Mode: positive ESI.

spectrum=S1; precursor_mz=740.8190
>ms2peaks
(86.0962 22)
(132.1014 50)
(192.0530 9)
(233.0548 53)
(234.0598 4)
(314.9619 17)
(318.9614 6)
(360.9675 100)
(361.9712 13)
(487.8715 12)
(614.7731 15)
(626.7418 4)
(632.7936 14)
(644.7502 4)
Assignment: Low-mass fragments fit 132.1014 C6H14NO2+, 86.0962 C5H12N+. Possible markers: 86.0962 (leucine or isoleucine immonium). Formula: undetermined. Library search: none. Observed at 0.7 min.

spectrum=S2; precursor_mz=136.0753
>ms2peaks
(86.0941 2)
(87.0956 3)
(91.0530 20) C7H7+ (CH3NO lost)
(96.0448 2) C5H6NO+ (C3H4 lost)
(118.0586 2)
(119.0466 9)
(124.9746 3)
(136.0750 100) C8H10NO+ (precursor)
Assignment: The ion is C8H10NO+. This scan alone may not settle the call. (p = 0.93). Observed at 0.6 min.

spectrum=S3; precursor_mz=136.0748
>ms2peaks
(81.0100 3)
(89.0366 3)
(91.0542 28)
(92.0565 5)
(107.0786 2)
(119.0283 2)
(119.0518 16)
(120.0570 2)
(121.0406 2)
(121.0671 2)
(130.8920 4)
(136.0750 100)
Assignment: Tentative composition C8H10NO+. This scan alone may not settle the call. Observed at 0.6 min.

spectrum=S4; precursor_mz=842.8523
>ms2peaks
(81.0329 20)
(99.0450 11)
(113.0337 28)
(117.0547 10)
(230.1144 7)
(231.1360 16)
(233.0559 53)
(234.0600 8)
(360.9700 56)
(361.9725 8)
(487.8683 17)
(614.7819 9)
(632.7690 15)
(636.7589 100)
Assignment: Low-mass fragments fit 117.0547 C5H9O3+, 113.0337 C4H5N2O2+. Formula: undetermined. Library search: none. Observed at 0.8 min.

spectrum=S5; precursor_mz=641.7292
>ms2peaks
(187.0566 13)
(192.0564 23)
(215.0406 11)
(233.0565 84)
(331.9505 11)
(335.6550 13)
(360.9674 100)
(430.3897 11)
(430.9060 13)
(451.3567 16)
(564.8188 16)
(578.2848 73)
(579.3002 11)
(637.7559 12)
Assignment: Likely inorganic or metal-containing ion. (p = 0.65). Observed at 0.9 min.

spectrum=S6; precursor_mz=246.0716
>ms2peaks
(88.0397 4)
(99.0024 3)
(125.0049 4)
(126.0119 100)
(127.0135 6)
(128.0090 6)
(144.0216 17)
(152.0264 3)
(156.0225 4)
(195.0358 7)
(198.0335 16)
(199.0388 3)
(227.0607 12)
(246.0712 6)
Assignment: Likely iron adduct ion: FeC10H22OS+. (p = 0.53). Observed at 0.9 min.

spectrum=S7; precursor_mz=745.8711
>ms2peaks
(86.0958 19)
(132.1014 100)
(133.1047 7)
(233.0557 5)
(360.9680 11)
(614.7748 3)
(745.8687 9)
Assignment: Low-mass fragments fit 132.1014 C6H14NO2+, 86.0958 C5H12N+. Possible markers: 86.0958 (leucine or isoleucine immonium). Formula: undetermined. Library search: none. Observed at 0.7 min.

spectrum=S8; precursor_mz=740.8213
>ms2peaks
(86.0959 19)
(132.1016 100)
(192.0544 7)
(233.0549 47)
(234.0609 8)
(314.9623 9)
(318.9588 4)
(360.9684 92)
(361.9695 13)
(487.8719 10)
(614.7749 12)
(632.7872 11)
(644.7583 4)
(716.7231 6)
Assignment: Low-mass fragments fit 132.1016 C6H14NO2+, 86.0959 C5H12N+. Possible markers: 86.0959 (leucine or isoleucine immonium). Formula: undetermined. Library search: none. Observed at 0.7 min.

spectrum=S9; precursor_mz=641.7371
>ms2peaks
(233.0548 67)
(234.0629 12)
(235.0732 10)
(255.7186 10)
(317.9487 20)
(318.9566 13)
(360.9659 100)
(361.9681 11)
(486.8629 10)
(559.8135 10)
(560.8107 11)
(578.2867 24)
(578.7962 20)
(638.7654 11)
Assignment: Likely inorganic or metal-containing ion. (p = 0.65). Observed at 0.8 min.

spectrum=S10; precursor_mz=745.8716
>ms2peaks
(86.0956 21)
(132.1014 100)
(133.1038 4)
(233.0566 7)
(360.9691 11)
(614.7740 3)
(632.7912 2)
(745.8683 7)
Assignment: Low-mass fragments fit 132.1014 C6H14NO2+, 86.0956 C5H12N+. Possible markers: 86.0956 (leucine or isoleucine immonium). Formula: undetermined. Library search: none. Observed at 0.5 min.

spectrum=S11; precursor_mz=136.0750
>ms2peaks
(78.9953 2)
(87.0994 2)
(91.0537 24) C7H7+ (CH3NO lost)
(117.0533 2)
(118.0193 2)
(118.0680 4)
(118.8559 2)
(119.0482 24) C8H7O+ (NH3 lost)
(120.0519 1)
(126.9622 2)
(127.9638 2)
(136.0755 100) C8H10NO+ (precursor)
Assignment: Tentative composition C8H10NO+. This scan alone may not settle the call. (p = 0.88). Observed at 0.6 min.

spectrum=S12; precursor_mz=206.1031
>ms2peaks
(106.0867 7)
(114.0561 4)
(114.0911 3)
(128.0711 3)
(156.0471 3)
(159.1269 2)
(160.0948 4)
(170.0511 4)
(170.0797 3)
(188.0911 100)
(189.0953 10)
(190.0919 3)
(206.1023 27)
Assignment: Mass differences fit H2O to 188.0911. Formula candidates: C8H16NO5+, score 0.67. The first would be C8H15NO5 as [M+H]+. If C8H16NO5+: peaks explained: 188.0911 C8H14NO4+, 106.0867 C4H12NO2+. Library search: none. Observed at 0.8 min.

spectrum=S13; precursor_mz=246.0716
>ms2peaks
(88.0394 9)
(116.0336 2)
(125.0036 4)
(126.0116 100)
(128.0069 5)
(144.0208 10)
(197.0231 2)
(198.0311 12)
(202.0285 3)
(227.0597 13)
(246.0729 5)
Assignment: Likely iron adduct ion: FeC10H22OS+. (p = 0.53). Observed at 0.8 min.

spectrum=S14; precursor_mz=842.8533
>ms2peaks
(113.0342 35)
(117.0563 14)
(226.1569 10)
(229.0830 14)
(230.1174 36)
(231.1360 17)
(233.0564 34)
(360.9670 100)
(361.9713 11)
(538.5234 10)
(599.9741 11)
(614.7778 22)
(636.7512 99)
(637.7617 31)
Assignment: Low-mass fragments fit 113.0342 C4H5N2O2+. Formula: undetermined. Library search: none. Observed at 0.8 min.

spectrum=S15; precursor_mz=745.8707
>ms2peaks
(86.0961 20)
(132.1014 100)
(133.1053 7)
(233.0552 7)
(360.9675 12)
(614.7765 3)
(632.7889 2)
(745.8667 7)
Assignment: Low-mass fragments fit 132.1014 C6H14NO2+, 86.0961 C5H12N+. Possible markers: 86.0961 (leucine or isoleucine immonium). Formula: undetermined. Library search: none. Observed at 0.6 min.

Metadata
Species: Homo sapiens
Acquired on: maXis impact HD
Method: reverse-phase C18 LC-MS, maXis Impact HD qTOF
Extract: 90% ethanol-water
Material: stool (fecal swab)
Study: American Gut Phase 1 - Metabolomics
